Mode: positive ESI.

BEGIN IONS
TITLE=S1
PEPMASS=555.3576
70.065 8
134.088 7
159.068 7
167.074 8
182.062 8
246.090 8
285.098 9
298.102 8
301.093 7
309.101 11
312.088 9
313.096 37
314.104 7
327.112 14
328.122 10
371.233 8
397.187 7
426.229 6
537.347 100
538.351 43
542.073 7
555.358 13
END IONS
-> Losses from the precursor: H2O to 537.347. Fragments with one fitting formula: 70.065 C4H8N+. Formula: undetermined. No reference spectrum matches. RT 19.1 min.

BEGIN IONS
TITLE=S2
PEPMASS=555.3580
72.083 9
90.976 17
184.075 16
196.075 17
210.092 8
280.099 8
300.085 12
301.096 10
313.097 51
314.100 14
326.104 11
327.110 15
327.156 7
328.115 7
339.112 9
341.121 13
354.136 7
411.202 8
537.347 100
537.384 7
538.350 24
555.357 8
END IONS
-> Losses from the precursor: H2O to 537.347. Tentative formulas, best first: C28H51N4O5S+ (52% of fragment height). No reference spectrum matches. RT 19.2 min.

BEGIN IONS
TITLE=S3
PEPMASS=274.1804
69.070 10 C5H9+
70.980 13
90.976 7
132.045 6 C8H6NO+
132.078 13
142.065 8 C10H8N+
146.061 27 C9H8NO+
147.067 42
158.059 14
168.947 8
175.064 60 C10H9NO2+•
186.094 7
187.058 9
188.071 21 C11H10NO2+
274.179 100 C17H24NO2+ (precursor)
END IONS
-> C17H24NO2+; most likely C17H23NO2 as [M+H]+. No structure assigned. (p = 0.90). RT 19.2 min.
Ranked candidates for C17H23NO2 [M+H]+: 3-hydroxy-2-octyl-1H-quinolin-4-one, CCCCCCCCc1nc2ccccc2c(O)c1O (in silico) 7%; 4-hydroxy-3-octyl-1H-quinolin-2-one, CCCCCCCCc1c(O)c2ccccc2[nH]c1=O 4%; something else 89%

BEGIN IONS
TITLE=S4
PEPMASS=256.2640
55.053 2
57.069 7 C4H9+
59.035 1
69.069 2 C5H9+
71.085 3 C5H11+
72.044 1 C3H6NO+
74.060 2 C3H8NO+
85.101 3 C6H13+
86.060 1 C4H8NO+
88.076 18 C4H10NO+
89.078 1
97.102 2 C7H13+
102.092 9 C5H12NO+
103.094 1
109.102 1 C8H13+
116.108 2 C6H14NO+
130.123 1 C7H16NO+
144.139 1 C8H18NO+
158.154 1 C9H20NO+
186.186 1 C11H24NO+
214.218 1 C13H28NO+
256.264 100 C16H34NO+ (precursor)
END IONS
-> Likely Palmitamide, CCCCCCCCCCCCCCCC(N)=O or a close isomer (C16H33NO, [M+H]+). (p = 0.86). RT 19.2 min.
Ranked candidates for C16H33NO [M+H]+: Palmitamide, CCCCCCCCCCCCCCCC(N)=O 86%; something else 14%

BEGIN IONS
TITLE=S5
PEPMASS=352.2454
61.010 64
75.025 11
81.019 100 CH5O4+
81.069 38
90.976 19
93.080 15
94.027 79 C3H5NNaO+
108.041 12 C4H7NNaO+
113.079 22
133.106 13
150.090 22 C7H13NNaO+
158.962 24
165.113 52 C7H17O4+
172.077 25
173.089 12
181.090 13
186.104 10
194.116 55 C9H17NNaO2+
195.121 14
210.108 13
221.190 15 C15H25O+
309.140 10
END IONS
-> C18H35NNaO4+; most likely C18H35NO4 as [M+Na]+. No structure assigned. A better scan would help confirm this. (p = 0.72). RT 19.2 min.
Ranked candidates for C18H35NO4 [M+Na]+: CCCCCCCCC1OOC(CCCCCCCC(N)=O)O1 (in silico) 14%; something else 86%

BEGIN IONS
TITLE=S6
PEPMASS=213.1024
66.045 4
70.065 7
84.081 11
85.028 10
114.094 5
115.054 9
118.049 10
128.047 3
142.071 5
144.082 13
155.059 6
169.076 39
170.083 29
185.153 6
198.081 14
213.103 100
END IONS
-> Ion formula C13H13N2O+; adduct and structure open. A better scan would help confirm this. RT 19.2 min.

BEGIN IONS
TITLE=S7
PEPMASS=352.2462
61.009 11
80.947 9
81.018 100 CH5O4+
82.021 6
85.050 6
90.976 19
94.027 18 C3H5NNaO+
99.061 15
101.043 7
108.042 14 C4H7NNaO+
109.049 7 C3H9O4+
122.063 7
123.069 9
124.089 8
150.089 20 C7H13NNaO+
158.971 9
165.113 9 C7H17O4+
172.080 16
175.063 5
194.068 8
194.116 50 C9H17NNaO2+
221.113 7
END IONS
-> C18H35NNaO4+; most likely C18H35NO4 as [M+Na]+. No structure assigned. (p = 0.73). RT 19.2 min.
Ranked candidates for C18H35NO4 [M+Na]+: CCCCCCCCC1OOC(CCCCCCCC(N)=O)O1 (in silico) 19%; something else 81%

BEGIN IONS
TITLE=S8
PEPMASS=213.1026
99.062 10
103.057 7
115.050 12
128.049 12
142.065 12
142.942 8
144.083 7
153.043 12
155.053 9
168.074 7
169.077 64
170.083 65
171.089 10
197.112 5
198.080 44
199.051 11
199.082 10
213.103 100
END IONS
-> Ion formula C13H13N2O+; adduct and structure open. A better scan would help confirm this. RT 19.2 min.

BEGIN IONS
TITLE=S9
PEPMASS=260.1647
64.978 1
92.063 2
93.058 2
102.048 1
104.051 1
118.066 2 C8H8N+
128.049 1 C9H6N+
129.057 2
130.066 2 C9H8N+
133.051 4
146.060 31 C9H8NO+
147.068 15 C9H9NO+•
148.071 2
174.055 2 C10H8NO2+ (piece *Cc1nc2ccccc2c(O)c1O)
175.063 16 C10H9NO2+•
176.067 2
186.054 1
188.072 8 C11H10NO2+ (piece *CCc1nc2ccccc2c(O)c1O)
260.165 100 C16H22NO2+ (precursor)
END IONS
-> Likely 2-heptyl-3-hydroxy-4(1H)-Quinolone, CCCCCCCc1nc2ccccc2c(O)c1O (C16H21NO2, [M+H]+). (p = 0.71). RT 19.2 min.
Ranked candidates for C16H21NO2 [M+H]+: 2-heptyl-3-hydroxy-4(1H)-Quinolone, CCCCCCCc1nc2ccccc2c(O)c1O 71%; something else 29%

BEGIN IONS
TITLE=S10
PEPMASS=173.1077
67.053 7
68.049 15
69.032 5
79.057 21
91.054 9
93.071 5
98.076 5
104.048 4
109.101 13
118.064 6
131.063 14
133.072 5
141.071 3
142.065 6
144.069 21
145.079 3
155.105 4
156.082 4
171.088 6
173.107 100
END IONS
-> Ion formula C11H13N2+; adduct and structure open. RT 19.2 min.

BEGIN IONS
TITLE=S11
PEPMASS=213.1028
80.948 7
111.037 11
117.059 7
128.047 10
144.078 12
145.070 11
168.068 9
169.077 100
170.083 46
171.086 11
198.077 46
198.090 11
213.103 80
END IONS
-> Ion formula C13H13N2O+; adduct and structure open. A better scan would help confirm this. RT 19.3 min.

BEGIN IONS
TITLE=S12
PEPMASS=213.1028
117.058 8 C8H7N+•
118.065 3 C8H8N+
129.044 6 C8H5N2+
144.068 8 C9H8N2+•
144.080 10
146.084 5 C9H10N2+•
155.060 3 C10H7N2+
167.062 4
169.075 45
170.083 46 C11H10N2+•
171.086 4
172.088 5
173.095 6
198.080 13 C12H10N2O+•
213.104 100 C13H13N2O+ (precursor)
END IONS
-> [M+H]+ of C13H12N2O; best candidate, uncertain: Harmine, COc1ccc2c(c1)[nH]c1c(C)nccc12. A better scan would help confirm this. (p = 0.63). RT 19.3 min.
Ranked candidates for C13H12N2O [M+H]+: Harmine, COc1ccc2c(c1)[nH]c1c(C)nccc12 63%; 4-Methoxy-1-methyl-9h-pyrido[3,4-b]indole, COc1cnc(C)c2[nH]c3ccccc3c12 11%; 6-Methoxyharman, COc1ccc2[nH]c3c(C)nccc3c2c1 7%; something else 19%

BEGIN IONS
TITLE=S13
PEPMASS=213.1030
86.059 7
93.054 8
102.044 7
116.053 4
144.081 37 C10H10N+
145.861 5
155.059 7
156.083 5
168.068 7 C11H8N2+•
169.075 26
170.085 30 C11H10N2+•
171.089 4
198.078 24 C12H10N2O+•
213.103 100 C13H13N2O+ (precursor)
END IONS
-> C13H13N2O+; most likely C13H12N2O as [M+H]+. No structure assigned. A better scan would help confirm this. (p = 0.85). RT 19.3 min.
Ranked candidates for C13H12N2O [M+H]+: Harmine, COc1ccc2c(c1)[nH]c1c(C)nccc12 39%; 6-Methoxyharman, COc1ccc2[nH]c3c(C)nccc3c2c1 13%; something else 48%

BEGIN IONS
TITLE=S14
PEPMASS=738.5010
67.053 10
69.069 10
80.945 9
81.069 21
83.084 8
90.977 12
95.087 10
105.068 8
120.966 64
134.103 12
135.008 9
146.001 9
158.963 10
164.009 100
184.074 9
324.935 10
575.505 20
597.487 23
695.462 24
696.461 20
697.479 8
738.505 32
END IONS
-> Formula: undetermined. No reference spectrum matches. RT 19.3 min.

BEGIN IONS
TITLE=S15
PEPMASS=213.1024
93.056 5
109.103 11
117.056 10
130.064 10 C9H8N+
142.064 10
143.056 4
144.084 9
153.127 9
155.059 6
167.059 4
169.077 20 C11H9N2+
170.084 74 C11H10N2+•
171.090 9
198.080 48 C12H10N2O+•
213.103 100 C13H13N2O+ (precursor)
END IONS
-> C13H13N2O+; most likely C13H12N2O as [M+H]+. No structure assigned. A better scan would help confirm this. (p = 0.85). RT 19.3 min.
Ranked candidates for C13H12N2O [M+H]+: Harmine, COc1ccc2c(c1)[nH]c1c(C)nccc12 39%; 6-Methoxyharman, COc1ccc2[nH]c3c(C)nccc3c2c1 12%; COc1ccc2nc3c(C)[nH]ccc-3c2c1 (in silico) 3%; something else 46%

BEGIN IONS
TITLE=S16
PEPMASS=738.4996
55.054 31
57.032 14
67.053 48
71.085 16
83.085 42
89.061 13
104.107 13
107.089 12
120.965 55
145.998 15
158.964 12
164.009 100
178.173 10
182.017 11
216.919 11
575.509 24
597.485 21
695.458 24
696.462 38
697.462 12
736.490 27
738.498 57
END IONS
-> Fragments with one fitting formula: 104.107 C5H14NO+, 55.054 C4H7+. Formula: undetermined. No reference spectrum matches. RT 19.3 min.

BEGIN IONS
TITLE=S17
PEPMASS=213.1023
55.055 8 C4H7+
70.064 11
124.965 9
130.063 7
143.073 15 C10H9N+•
144.069 7 C9H8N2+•
154.065 5 C11H8N+
169.078 37
170.041 9
170.084 29 C11H10N2+•
184.153 10
198.079 35 C12H10N2O+•
210.135 7
213.103 100 C13H13N2O+ (precursor)
END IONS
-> C13H13N2O+; most likely C13H12N2O as [M+H]+. No structure assigned. (p = 0.91). RT 19.3 min.
Ranked candidates for C13H12N2O [M+H]+: Harmine, COc1ccc2c(c1)[nH]c1c(C)nccc12 43%; 6-Methoxyharman, COc1ccc2[nH]c3c(C)nccc3c2c1 13%; COc1ccc2nc3c(C)[nH]ccc-3c2c1 (in silico) 3%; something else 41%

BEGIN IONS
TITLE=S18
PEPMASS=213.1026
97.063 12
129.053 5
142.065 8 C10H8N+
142.948 12
145.085 10
168.072 6
169.075 69 C11H9N2+
170.082 38
198.079 45 C12H10N2O+•
213.102 100 C13H13N2O+ (precursor)
END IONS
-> [M+H]+ of C13H12N2O; best candidate, uncertain: Harmine, COc1ccc2c(c1)[nH]c1c(C)nccc12. A better scan would help confirm this. (p = 0.63). RT 19.3 min.
Ranked candidates for C13H12N2O [M+H]+: Harmine, COc1ccc2c(c1)[nH]c1c(C)nccc12 63%; 4-Methoxy-1-methyl-9h-pyrido[3,4-b]indole, COc1cnc(C)c2[nH]c3ccccc3c12 11%; 6-Methoxyharman, COc1ccc2[nH]c3c(C)nccc3c2c1 7%; something else 19%

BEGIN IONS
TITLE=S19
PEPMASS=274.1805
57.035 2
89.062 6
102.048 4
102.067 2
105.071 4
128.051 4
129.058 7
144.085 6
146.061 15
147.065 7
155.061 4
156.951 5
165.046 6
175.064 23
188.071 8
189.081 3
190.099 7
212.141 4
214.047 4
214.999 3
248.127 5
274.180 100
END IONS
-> C17H24NO2+; most likely C17H23NO2 as [M+H]+. No structure assigned. RT 19.3 min.

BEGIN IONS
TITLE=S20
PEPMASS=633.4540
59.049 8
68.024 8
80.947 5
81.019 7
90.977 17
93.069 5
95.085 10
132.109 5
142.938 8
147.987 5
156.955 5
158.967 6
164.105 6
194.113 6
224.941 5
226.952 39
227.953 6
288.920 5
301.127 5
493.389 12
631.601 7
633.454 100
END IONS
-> Fragments with one fitting formula: 68.024 C2H2N3+, 59.049 C3H7O+. Formula: undetermined. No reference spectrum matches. RT 19.3 min.

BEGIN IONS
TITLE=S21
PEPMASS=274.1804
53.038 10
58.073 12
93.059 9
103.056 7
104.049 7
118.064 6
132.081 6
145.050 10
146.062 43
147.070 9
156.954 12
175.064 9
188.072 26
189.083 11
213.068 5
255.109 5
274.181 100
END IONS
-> C17H24NO2+; most likely C17H23NO2 as [M+H]+. No structure assigned. RT 19.3 min.

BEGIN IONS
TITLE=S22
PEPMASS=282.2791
55.054 27 C4H7+
57.069 27
67.053 15 C5H7+
69.069 72 C5H9+
81.069 30 C6H9+
83.049 20 C5H7O+
83.085 80 C6H11+
95.087 21
97.065 31 C6H9O+
97.101 100 C7H13+
100.076 40 C5H10NO+
109.101 28 C8H13+
111.081 46 C7H11O+
111.118 25
114.093 30 C6H12NO+
121.102 21
125.096 24 C8H13O+
128.106 33 C7H14NO+
135.117 14 C10H15+
139.111 15 C9H15O+
163.149 18
282.278 19 C18H36NO+ (precursor)
END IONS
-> C18H36NO+; most likely C18H35NO as [M+H]+. No structure assigned. (p = 0.71). RT 19.3 min.

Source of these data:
Sample origin: Pseudomonas aeruginosa
MS platform: timsTOF Pro
Study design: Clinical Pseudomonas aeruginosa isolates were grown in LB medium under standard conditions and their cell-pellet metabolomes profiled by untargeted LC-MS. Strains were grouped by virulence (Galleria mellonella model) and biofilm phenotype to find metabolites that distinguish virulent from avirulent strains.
Time: grown to OD600 about 2
Method: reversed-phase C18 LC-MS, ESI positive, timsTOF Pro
Strain: isolate MHH16563
Extract: methanol
Material: bacterial cell pellet
Medium: LB medium
Title: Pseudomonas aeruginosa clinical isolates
